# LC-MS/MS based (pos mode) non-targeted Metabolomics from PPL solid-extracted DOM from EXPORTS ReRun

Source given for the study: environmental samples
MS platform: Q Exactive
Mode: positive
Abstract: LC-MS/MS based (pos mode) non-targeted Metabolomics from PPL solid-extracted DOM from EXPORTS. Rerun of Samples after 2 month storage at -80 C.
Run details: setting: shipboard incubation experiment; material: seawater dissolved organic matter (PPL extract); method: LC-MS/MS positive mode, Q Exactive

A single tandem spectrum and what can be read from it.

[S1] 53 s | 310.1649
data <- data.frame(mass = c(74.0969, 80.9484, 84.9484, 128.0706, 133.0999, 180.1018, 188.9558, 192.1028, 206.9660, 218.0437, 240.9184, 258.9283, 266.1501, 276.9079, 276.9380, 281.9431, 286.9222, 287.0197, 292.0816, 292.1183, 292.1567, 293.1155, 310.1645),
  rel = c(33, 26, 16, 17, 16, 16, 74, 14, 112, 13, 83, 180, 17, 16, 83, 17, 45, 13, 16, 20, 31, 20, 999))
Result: Ion formula probably C16H24NO5+. This scan alone may not settle the call.
